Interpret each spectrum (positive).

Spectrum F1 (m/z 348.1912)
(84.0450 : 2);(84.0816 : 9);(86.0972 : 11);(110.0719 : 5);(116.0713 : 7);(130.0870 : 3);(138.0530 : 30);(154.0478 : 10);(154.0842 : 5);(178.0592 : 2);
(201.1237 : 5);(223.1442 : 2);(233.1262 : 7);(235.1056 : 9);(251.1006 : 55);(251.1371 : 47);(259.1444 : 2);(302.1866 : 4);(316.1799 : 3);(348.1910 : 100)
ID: Small ions: 130.0870 C6H12NO2+, 116.0713 C5H10NO2+, 86.0972 C5H12N+, 84.0816 C5H10N+. Possible markers: 86.0972 (leucine or isoleucine immonium), 84.0816 (lysine or pipecolate immonium). No formula scored well. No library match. Observed at 145 s.

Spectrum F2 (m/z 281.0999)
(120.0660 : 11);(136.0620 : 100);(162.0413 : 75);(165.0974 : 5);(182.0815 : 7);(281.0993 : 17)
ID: [M+H]+ of C10H12N6O4; best candidate, uncertain: 3-hydroxy-2-(7H-purin-6-ylcarbamoylamino)butanoic acid, CC(O)C(NC(=O)Nc1ncnc2nc[nH]c12)C(=O)O. Observed at 147 s.
Ranked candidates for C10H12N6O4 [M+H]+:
- 3-hydroxy-2-(7H-purin-6-ylcarbamoylamino)butanoic acid, CC(O)C(NC(=O)Nc1ncnc2nc[nH]c12)C(=O)O 66%
- other 34%
Assigned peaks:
- 120.0660 C4H10NO3+ (loss of C6H3N5O)
- 136.0620 C5H6N5+ (loss of C5H7NO4)
- 162.0413 C6H4N5O+ (loss of C4H9NO3)
- 281.0993 precursor

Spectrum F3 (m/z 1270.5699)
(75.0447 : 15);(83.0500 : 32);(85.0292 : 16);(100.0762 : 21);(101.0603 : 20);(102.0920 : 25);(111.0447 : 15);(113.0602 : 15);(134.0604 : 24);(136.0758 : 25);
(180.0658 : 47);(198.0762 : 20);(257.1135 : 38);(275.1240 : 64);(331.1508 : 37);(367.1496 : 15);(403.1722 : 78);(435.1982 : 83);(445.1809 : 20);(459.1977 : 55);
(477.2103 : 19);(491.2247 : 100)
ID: Small ions: 113.0602 C6H9O2+, 111.0447 C6H7O2+, 102.0920 C5H12NO+, 101.0603 C5H9O2+, 100.0762 C5H10NO+, 85.0292 C4H5O2+, 83.0500 C5H7O+, 75.0447 C3H7O2+. No formula scored well. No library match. Observed at 149 s.

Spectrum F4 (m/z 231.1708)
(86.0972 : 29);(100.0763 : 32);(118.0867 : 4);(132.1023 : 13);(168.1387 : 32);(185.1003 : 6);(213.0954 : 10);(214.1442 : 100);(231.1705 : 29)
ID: Tentatively 2-(5-aminopentanoylamino)-4-methylpentanoic acid, CC(C)CC(NC(=O)CCCCN)C(=O)O or a related isomer (C11H22N2O3, [M+H]+). Observed at 149 s.
Ranked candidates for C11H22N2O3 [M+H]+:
- 2-(5-aminopentanoylamino)-4-methylpentanoic acid, CC(C)CC(NC(=O)CCCCN)C(=O)O 64%
- other 36%
Assigned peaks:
- 86.0972 C5H12N+ (loss of C6H11NO3)
- 100.0763 C5H10NO+ (loss of C6H13NO2)
- 118.0867 C5H12NO2+ (loss of C6H11NO)
- 132.1023 C6H14NO2+ (loss of C5H9NO)
- 168.1387 C10H18NO+ (loss of CH5NO2)
- 214.1442 C11H20NO3+ (loss of NH3)
- 231.1705 precursor

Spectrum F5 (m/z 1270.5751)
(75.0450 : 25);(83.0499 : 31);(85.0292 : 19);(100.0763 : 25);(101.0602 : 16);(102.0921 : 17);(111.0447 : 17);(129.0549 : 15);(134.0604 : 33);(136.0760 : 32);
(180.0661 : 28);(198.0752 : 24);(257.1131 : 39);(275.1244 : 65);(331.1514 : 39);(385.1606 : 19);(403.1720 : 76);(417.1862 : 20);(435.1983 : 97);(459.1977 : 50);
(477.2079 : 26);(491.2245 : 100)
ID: Small ions: 136.0760 C8H10NO+, 129.0549 C6H9O3+, 111.0447 C6H7O2+, 102.0921 C5H12NO+, 101.0602 C5H9O2+, 100.0763 C5H10NO+, 85.0292 C4H5O2+, 83.0499 C5H7O+, 75.0450 C3H7O2+. Possible markers: 136.0760 (tyrosine immonium). No formula scored well. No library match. Observed at 151 s.

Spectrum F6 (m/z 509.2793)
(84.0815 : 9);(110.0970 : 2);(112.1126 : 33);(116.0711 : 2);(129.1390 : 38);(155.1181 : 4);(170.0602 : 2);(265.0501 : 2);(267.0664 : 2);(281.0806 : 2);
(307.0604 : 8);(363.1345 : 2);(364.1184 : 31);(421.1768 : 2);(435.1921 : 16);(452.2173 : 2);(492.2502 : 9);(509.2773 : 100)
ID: Likely formula C28H36N4O5 ([M+H]+, ion C28H37N4O5+). This scan alone may not settle the call. Observed at 152 s.
Assigned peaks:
- 84.0815 C5H10N+
- 110.0970 C7H12N+
- 112.1126 C7H14N+
- 116.0711 C5H10NO2+
- 129.1390 C7H17N2+
- 155.1181 C8H15N2O+
- 170.0602 C11H8NO+
- 265.0501 C16H9O4+
- 281.0806 C17H13O4+
- 307.0604 C18H11O5+
- 363.1345 C21H19N2O4+ (loss of C7H18N2O)
- 364.1184 C21H18NO5+ (loss of C7H19N3)
- 421.1768 C24H25N2O5+ (loss of C4H12N2)
- 435.1921 C25H27N2O5+ (loss of C3H10N2)
- 452.2173 C25H30N3O5+ (loss of C3H7N)
- 492.2502 C28H34N3O5+ (loss of NH3)
- 509.2773 precursor

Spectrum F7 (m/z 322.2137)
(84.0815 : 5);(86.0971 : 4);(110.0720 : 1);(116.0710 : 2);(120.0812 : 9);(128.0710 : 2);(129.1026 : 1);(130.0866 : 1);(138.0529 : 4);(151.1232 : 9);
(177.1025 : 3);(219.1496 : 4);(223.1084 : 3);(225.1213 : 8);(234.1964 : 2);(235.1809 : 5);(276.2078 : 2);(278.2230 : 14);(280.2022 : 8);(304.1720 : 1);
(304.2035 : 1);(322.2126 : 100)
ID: Best ion formula, uncertain: C17H28N3O3+. This scan alone may not settle the call. Observed at 152 s.
Ranked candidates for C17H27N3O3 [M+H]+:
- CC(=O)NC(CCCCNCCCCc1cccnc1)C(=O)O (in silico) 10%
- other 90%
Assigned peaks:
- 84.0815 C5H10N+
- 86.0971 C5H12N+
- 110.0720 C5H8N3+
- 116.0710 C5H10NO2+
- 120.0812 C8H10N+
- 128.0710 C6H10NO2+ (loss of C11H18N2O)
- 129.1026 C6H13N2O+ (loss of C11H15NO2)
- 130.0866 C6H12NO2+ (loss of C11H16N2O)
- 151.1232 C9H15N2+ (loss of C8H13NO3)
- 177.1025 C10H13N2O+ (loss of C7H15NO2)
- 219.1496 C13H19N2O+ (loss of C4H9NO2)
- 223.1084 C11H15N2O3+ (loss of C6H13N)
- 234.1964 C14H24N3+ (loss of C3H4O3)
- 235.1809 C14H23N2O+ (loss of C3H5NO2)
- 276.2078 C16H26N3O+ (loss of CH2O2)
- 278.2230 C16H28N3O+ (loss of CO2)
- 280.2022 C15H26N3O2+ (loss of C2H2O)
- 304.2035 C17H26N3O2+ (loss of H2O)
- 322.2126 precursor

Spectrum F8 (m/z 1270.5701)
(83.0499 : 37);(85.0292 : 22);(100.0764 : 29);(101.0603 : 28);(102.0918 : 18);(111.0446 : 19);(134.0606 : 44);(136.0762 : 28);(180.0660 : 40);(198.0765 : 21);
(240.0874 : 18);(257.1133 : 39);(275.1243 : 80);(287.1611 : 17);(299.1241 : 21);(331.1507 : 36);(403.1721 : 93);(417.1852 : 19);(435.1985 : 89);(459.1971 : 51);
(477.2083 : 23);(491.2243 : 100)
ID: Small ions: 136.0762 C8H10NO+, 111.0446 C6H7O2+, 102.0918 C5H12NO+, 101.0603 C5H9O2+, 100.0764 C5H10NO+, 85.0292 C4H5O2+, 83.0499 C5H7O+. Possible markers: 136.0762 (tyrosine immonium). No formula scored well. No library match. Observed at 152 s.

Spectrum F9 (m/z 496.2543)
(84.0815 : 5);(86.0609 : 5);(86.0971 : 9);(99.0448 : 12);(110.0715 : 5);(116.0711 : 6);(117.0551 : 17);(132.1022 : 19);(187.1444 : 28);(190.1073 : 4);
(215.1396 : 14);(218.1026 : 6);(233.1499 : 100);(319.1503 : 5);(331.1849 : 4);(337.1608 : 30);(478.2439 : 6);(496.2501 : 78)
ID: Small ions: 132.1022 C6H14NO2+, 117.0551 C5H9O3+, 116.0711 C5H10NO2+, 99.0448 C5H7O2+, 86.0971 C5H12N+, 86.0609 C4H8NO+, 84.0815 C5H10N+. No formula scored well. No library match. Observed at 153 s.

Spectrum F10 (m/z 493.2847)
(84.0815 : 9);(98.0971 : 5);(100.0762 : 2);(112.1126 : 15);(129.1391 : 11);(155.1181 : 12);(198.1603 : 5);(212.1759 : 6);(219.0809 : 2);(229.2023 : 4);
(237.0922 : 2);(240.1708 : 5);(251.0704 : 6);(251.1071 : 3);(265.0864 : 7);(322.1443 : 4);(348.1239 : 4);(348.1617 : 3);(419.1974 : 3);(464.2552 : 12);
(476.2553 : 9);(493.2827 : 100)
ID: Small ions: 129.1391 C7H17N2+, 112.1126 C7H14N+, 100.0762 C5H10NO+, 98.0971 C6H12N+, 84.0815 C5H10N+. Possible markers: 84.0815 (lysine or pipecolate immonium). Candidate ion formulas, none certain: C21H37N10O2S+ (score 0.21, explains 100%). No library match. Observed at 155 s.

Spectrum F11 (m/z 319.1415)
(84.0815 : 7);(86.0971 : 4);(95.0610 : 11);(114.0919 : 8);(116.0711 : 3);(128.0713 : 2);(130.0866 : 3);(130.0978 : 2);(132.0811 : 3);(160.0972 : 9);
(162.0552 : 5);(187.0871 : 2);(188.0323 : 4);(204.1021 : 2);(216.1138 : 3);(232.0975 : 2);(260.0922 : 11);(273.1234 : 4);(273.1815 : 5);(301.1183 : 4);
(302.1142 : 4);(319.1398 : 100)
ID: Reads as metal adduct ion. Observed at 156 s.

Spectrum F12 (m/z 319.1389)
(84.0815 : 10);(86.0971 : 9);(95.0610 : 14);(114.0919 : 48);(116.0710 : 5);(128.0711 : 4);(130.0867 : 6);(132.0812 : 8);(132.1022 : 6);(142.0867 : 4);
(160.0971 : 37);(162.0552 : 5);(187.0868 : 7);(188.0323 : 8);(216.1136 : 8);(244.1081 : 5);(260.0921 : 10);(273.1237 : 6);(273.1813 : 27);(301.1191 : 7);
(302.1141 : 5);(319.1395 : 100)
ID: Likely formula C15H18N4O4 ([M+H]+, ion C15H19N4O4+). This scan alone may not settle the call. Observed at 158 s.
Ranked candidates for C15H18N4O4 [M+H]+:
- Asn-Trp, NC(=O)CC(N)C(=O)NC(Cc1c[nH]c2ccccc12)C(=O)O 36%
- other 64%
Assigned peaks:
- 84.0815 C5H10N+
- 86.0971 C5H12N+
- 95.0610 C5H7N2+
- 114.0919 C6H12NO+
- 116.0710 C5H10NO2+
- 128.0711 C6H10NO2+ (loss of C9H9N3O2)
- 130.0867 C6H12NO2+ (loss of C9H7N3O2)
- 132.0812 C9H10N+ (loss of C6H9N3O4)
- 132.1022 C6H14NO2+ (loss of C9H5N3O2)
- 142.0867 C7H12NO2+ (loss of C8H7N3O2)
- 160.0971 C7H14NO3+ (loss of C8H5N3O)
- 162.0552 C9H8NO2+ (loss of C6H11N3O2)
- 187.0868 C11H11N2O+ (loss of C4H8N2O3)
- 216.1136 C12H14N3O+ (loss of C3H5NO3)
- 244.1081 C13H14N3O2+ (loss of C2H5NO2)
- 260.0921 C14H14NO4+ (loss of CH5N3)
- 302.1141 C15H16N3O4+ (loss of NH3)
- 319.1395 precursor

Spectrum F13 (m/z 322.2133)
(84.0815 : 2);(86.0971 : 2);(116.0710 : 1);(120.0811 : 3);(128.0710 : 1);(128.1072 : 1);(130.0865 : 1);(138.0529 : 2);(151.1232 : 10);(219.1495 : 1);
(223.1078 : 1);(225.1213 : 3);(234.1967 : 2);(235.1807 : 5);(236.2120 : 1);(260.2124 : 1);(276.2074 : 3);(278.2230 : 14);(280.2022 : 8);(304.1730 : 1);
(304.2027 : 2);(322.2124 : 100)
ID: Best ion formula, uncertain: C17H28N3O3+. This scan alone may not settle the call. Observed at 158 s.
Ranked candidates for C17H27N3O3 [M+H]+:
- CC(=O)NC(CCCCNCCCCc1cccnc1)C(=O)O (in silico) 12%
- other 88%
Assigned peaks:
- 84.0815 C5H10N+
- 86.0971 C5H12N+
- 116.0710 C5H10NO2+
- 120.0811 C8H10N+
- 128.0710 C6H10NO2+ (loss of C11H18N2O)
- 128.1072 C7H14NO+ (loss of C10H14N2O2)
- 130.0865 C6H12NO2+ (loss of C11H16N2O)
- 151.1232 C9H15N2+ (loss of C8H13NO3)
- 219.1495 C13H19N2O+ (loss of C4H9NO2)
- 223.1078 C11H15N2O3+ (loss of C6H13N)
- 234.1967 C14H24N3+ (loss of C3H4O3)
- 235.1807 C14H23N2O+ (loss of C3H5NO2)
- 236.2120 C14H26N3+ (loss of C3H2O3)
- 260.2124 C16H26N3+ (loss of CH2O3)
- 276.2074 C16H26N3O+ (loss of CH2O2)
- 278.2230 C16H28N3O+ (loss of CO2)
- 280.2022 C15H26N3O2+ (loss of C2H2O)
- 304.2027 C17H26N3O2+ (loss of H2O)
- 322.2124 precursor

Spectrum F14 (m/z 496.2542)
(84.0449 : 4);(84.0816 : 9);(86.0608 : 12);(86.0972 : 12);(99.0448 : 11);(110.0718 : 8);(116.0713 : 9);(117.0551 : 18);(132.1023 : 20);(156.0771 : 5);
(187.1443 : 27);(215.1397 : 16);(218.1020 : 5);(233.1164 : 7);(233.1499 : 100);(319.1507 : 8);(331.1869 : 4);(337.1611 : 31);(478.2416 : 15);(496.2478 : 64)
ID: Small ions: 156.0771 C6H10N3O2+, 132.1023 C6H14NO2+, 117.0551 C5H9O3+, 116.0713 C5H10NO2+, 99.0448 C5H7O2+, 86.0972 C5H12N+, 86.0608 C4H8NO+, 84.0816 C5H10N+. No formula scored well. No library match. Observed at 159 s.

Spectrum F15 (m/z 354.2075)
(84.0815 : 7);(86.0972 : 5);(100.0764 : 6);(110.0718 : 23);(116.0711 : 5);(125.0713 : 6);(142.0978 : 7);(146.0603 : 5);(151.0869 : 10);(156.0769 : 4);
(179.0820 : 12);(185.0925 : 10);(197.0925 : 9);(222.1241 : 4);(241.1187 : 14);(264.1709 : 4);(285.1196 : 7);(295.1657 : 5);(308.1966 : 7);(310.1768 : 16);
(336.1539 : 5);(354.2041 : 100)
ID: Small ions: 151.0869 C8H11N2O+, 142.0978 C6H12N3O+, 125.0713 C6H9N2O+, 116.0711 C5H10NO2+, 100.0764 C5H10NO+, 86.0972 C5H12N+, 84.0815 C5H10N+. Possible markers: 86.0972 (leucine or isoleucine immonium), 84.0815 (lysine or pipecolate immonium). No formula scored well. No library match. Observed at 162 s.

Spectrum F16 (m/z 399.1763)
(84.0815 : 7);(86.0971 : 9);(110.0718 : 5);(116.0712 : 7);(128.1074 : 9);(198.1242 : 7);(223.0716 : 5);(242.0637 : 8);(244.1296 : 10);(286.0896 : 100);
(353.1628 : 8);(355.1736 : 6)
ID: Small ions: 128.1074 C7H14NO+, 116.0712 C5H10NO2+, 86.0971 C5H12N+, 84.0815 C5H10N+. No formula scored well. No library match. Observed at 164 s.

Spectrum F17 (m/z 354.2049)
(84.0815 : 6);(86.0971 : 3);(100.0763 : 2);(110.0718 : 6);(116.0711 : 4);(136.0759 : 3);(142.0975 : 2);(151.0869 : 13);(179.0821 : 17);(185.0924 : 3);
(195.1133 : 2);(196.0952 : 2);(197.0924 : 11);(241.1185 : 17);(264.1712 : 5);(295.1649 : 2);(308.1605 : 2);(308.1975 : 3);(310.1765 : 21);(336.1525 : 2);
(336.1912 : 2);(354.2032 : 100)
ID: Best ion formula, uncertain: C17H28N3O5+. Observed at 165 s.
Assigned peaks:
- 84.0815 C5H10N+
- 86.0971 C5H12N+
- 100.0763 C5H10NO+
- 110.0718 C5H8N3+
- 116.0711 C5H10NO2+
- 136.0759 C8H10NO+
- 142.0975 C6H12N3O+
- 151.0869 C8H11N2O+
- 179.0821 C9H11N2O2+ (loss of C8H17NO3)
- 185.0924 C8H13N2O3+ (loss of C9H15NO2)
- 195.1133 C10H15N2O2+ (loss of C7H13NO3)
- 197.0924 C9H13N2O3+ (loss of C8H15NO2)
- 241.1185 C11H17N2O4+ (loss of C6H11NO)
- 264.1712 C14H22N3O2+ (loss of C3H6O3)
- 295.1649 C15H23N2O4+ (loss of C2H5NO)
- 308.1605 C15H22N3O4+ (loss of C2H6O)
- 308.1975 C16H26N3O3+ (loss of CH2O2)
- 310.1765 C15H24N3O4+ (loss of C2H4O)
- 336.1912 C17H26N3O4+ (loss of H2O)
- 354.2032 precursor

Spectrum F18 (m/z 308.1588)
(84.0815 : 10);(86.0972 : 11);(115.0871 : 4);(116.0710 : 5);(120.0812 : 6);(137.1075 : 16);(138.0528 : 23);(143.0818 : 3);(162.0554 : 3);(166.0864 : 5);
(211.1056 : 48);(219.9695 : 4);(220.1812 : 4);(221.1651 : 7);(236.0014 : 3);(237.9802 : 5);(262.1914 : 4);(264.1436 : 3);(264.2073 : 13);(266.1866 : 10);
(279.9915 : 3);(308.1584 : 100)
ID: Likely formula C13H23N3O4 ([M+Na]+, ion C13H23N3NaO4+). Observed at 165 s.
Assigned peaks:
- 84.0815 C5H10N+
- 86.0972 C5H12N+
- 115.0871 C5H11N2O+ (loss of C8H12NNaO3)
- 116.0710 C5H10NO2+ (loss of C8H13N2NaO2)
- 120.0812 C8H10N+ (loss of C5H13N2NaO4)
- 137.1075 C8H13N2+ (loss of C5H10NNaO4)
- 138.0528 C5H9NNaO2+ (loss of C8H14N2O2)
- 143.0818 C6H11N2O2+ (loss of C7H12NNaO2)
- 162.0554 C9H8NO2+ (loss of C4H15N2NaO2)
- 166.0864 C9H12NO2+ (loss of C4H11N2NaO2)
- 211.1056 C8H16N2NaO3+ (loss of C5H7NO)
- 221.1651 C13H21N2O+ (loss of H2NNaO3)
- 308.1584 precursor

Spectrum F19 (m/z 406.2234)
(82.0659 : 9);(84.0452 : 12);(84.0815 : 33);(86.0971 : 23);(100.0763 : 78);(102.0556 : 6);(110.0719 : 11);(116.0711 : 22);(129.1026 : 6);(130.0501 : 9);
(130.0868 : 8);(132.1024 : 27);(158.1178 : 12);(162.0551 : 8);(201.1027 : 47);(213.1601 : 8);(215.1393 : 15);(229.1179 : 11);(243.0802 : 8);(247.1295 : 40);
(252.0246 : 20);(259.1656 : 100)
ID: Small ions: 132.1024 C6H14NO2+, 130.0868 C6H12NO2+, 130.0501 C5H8NO3+, 129.1026 C6H13N2O+, 116.0711 C5H10NO2+, 102.0556 C4H8NO2+, 100.0763 C5H10NO+, 86.0971 C5H12N+, 84.0815 C5H10N+, 84.0452 C4H6NO+, 82.0659 C5H8N+. Possible markers: 86.0971 (leucine or isoleucine immonium), 84.0815 (lysine or pipecolate immonium). No formula scored well. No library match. Observed at 165 s.

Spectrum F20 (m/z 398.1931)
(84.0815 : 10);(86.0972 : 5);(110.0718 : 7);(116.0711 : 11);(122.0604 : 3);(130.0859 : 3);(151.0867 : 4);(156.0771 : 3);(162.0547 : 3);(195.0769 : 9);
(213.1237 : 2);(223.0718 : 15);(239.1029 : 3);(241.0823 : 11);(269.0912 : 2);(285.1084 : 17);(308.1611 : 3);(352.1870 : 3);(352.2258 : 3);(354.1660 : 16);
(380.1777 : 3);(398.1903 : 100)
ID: Losses from the precursor: CH2O2 to 352.1870. Candidate ion formulas, none certain: C18H28N3O7+ (score 0.68, explains 93%). If right, neutral C18H27N3O7, [M+H]+. Under C18H28N3O7+: fragment formulas: 354.1660 C16H24N3O6+, 352.1870 C17H26N3O5+, 308.1611 C15H22N3O4+, 285.1084 C12H17N2O6+, 241.0823 C10H13N2O5+, 239.1029 C11H15N2O4+, 223.0718 C10H11N2O4+, 213.1237 C10H17N2O3+, 195.0769 C9H11N2O3+, 162.0547 C9H8NO2+, 156.0771 C6H10N3O2+, 151.0867 C8H11N2O+, 130.0859 C6H12NO2+, 122.0604 C7H8NO+, 116.0711 C5H10NO2+, 110.0718 C5H8N3+, 86.0972 C5H12N+, 84.0815 C5H10N+. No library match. Observed at 166 s.

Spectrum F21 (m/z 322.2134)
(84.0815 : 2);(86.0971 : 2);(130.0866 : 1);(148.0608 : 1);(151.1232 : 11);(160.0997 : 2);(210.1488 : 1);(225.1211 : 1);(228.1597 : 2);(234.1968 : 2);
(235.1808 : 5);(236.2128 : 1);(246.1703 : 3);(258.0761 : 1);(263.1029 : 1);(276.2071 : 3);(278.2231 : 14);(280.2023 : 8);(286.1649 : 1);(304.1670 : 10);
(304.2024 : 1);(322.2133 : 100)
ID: Best ion formula, uncertain: C17H28N3O3+. This scan alone may not settle the call. Observed at 169 s.
Ranked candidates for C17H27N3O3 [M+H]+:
- CC(=O)NC(CCCCNCCCCc1cccnc1)C(=O)O (in silico) 12%
- other 88%
Assigned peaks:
- 84.0815 C5H10N+
- 86.0971 C5H12N+
- 130.0866 C6H12NO2+ (loss of C11H16N2O)
- 151.1232 C9H15N2+ (loss of C8H13NO3)
- 160.0997 C10H12N2+•
- 210.1488 C12H20NO2+ (loss of C5H8N2O)
- 228.1597 C12H22NO3+ (loss of C5H6N2)
- 234.1968 C14H24N3+ (loss of C3H4O3)
- 235.1808 C14H23N2O+ (loss of C3H5NO2)
- 236.2128 C14H26N3+ (loss of C3H2O3)
- 276.2071 C16H26N3O+ (loss of CH2O2)
- 278.2231 C16H28N3O+ (loss of CO2)
- 280.2023 C15H26N3O2+ (loss of C2H2O)
- 304.2024 C17H26N3O2+ (loss of H2O)
- 322.2133 precursor

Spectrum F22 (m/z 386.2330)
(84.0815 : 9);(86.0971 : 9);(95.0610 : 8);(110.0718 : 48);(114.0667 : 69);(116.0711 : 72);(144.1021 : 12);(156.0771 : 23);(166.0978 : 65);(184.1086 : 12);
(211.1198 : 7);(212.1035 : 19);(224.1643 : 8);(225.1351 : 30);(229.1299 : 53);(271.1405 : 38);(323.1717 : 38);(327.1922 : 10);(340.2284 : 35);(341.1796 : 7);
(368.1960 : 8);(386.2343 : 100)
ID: Losses from the precursor: CH2O2 to 340.2284. Small ions: 166.0978 C8H12N3O+, 156.0771 C6H10N3O2+, 116.0711 C5H10NO2+, 95.0610 C5H7N2+, 86.0971 C5H12N+, 84.0815 C5H10N+. No formula scored well. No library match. Observed at 171 s.

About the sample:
Organism: Mus musculus
Instrument: Q Exactive
Study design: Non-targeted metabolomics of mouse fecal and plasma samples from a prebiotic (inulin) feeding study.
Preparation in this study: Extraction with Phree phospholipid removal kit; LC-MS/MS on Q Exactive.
Extract: Phree phospholipid removal kit
Material: feces
Treatment: inulin prebiotic
Title: Plasma and Fecal Samples
Tags: metabolomics, plasma
Accession: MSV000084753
